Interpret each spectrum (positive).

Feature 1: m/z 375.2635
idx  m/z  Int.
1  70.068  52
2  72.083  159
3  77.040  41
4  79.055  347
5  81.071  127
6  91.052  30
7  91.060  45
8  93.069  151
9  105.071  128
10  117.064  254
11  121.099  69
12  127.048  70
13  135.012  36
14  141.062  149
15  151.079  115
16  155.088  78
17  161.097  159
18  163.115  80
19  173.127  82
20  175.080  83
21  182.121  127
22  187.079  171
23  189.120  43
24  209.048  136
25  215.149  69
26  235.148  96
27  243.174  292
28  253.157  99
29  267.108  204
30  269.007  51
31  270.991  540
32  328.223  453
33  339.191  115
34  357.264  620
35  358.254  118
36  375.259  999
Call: Low-mass fragments fit 81.071 C6H9+, 79.055 C6H7+, 77.040 C6H5+. Eluted at 20.5 min.

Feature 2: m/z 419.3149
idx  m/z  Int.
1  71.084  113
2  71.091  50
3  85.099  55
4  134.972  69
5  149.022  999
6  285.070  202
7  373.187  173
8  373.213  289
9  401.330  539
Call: Best ion formula, uncertain: C26H43O4+. Eluted at 20.5 min.

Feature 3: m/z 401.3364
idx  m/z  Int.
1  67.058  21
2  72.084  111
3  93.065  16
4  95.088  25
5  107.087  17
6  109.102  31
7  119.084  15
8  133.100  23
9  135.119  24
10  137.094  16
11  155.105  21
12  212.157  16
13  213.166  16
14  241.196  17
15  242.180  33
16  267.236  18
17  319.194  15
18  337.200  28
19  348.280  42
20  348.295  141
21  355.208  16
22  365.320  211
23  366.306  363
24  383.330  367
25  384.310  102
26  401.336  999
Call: Best ion formula, uncertain: C22H45N2O4+. This scan alone may not settle the call. Eluted at 20.4 min.

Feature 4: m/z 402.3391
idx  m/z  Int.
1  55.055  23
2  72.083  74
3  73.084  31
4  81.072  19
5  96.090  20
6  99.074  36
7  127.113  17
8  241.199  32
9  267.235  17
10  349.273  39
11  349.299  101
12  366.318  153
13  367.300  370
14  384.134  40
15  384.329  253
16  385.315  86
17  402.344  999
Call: Mass differences fit NH3 to 385.315, H2O to 384.329, 2 H2O to 366.318. Low-mass fragments fit 55.055 C4H7+. Eluted at 20.4 min.

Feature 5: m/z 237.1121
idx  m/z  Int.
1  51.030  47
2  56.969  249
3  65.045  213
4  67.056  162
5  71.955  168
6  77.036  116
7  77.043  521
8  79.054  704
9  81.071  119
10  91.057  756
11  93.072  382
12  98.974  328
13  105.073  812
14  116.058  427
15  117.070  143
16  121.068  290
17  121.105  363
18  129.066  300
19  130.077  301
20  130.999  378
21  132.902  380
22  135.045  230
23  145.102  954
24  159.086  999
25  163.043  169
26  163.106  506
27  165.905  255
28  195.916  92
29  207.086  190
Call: Composition C13H17O4+; not identified further. Much of the strong signal is not assigned to this ion. Eluted at 20.5 min.

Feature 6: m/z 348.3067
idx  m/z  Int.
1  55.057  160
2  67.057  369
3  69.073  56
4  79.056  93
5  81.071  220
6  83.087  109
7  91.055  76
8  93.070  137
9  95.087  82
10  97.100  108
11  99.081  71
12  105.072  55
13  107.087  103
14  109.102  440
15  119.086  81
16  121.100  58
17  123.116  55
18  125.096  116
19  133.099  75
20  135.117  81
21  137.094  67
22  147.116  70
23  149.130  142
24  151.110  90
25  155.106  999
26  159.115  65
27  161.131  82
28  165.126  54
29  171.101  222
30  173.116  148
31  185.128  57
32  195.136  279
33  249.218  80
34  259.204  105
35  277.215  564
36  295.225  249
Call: Low-mass fragments fit 135.117 C10H15+, 119.086 C9H11+, 109.102 C8H13+, 99.081 C6H11O+, 97.100 C7H13+, 95.087 C7H11+, 93.070 C7H9+, 91.055 C7H7+. Eluted at 20.4 min.

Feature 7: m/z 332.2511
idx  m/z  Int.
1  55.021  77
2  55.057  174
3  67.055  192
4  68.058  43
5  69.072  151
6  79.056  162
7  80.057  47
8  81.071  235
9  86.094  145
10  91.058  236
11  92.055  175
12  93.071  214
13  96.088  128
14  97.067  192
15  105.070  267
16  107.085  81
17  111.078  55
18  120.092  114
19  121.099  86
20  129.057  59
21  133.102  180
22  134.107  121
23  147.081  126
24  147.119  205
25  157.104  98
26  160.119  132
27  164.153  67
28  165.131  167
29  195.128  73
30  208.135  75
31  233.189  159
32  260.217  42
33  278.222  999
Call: Low-mass fragments fit 105.070 C8H9+, 93.071 C7H9+, 67.055 C5H7+. Eluted at 20.4 min.

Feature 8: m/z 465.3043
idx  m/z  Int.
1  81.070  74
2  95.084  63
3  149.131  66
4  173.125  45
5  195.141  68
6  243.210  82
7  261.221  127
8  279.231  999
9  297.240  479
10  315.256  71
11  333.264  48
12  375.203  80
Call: Likely formula C23H44O9 ([M+H]+, ion C23H45O9+). Much of the strong signal is not assigned to this ion. Eluted at 20.4 min.

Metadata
Source given for the study: vinegar
Mass spectrometer: Agilent 5977B,  TripleTOF5600
Material: commercial vinegar
Study: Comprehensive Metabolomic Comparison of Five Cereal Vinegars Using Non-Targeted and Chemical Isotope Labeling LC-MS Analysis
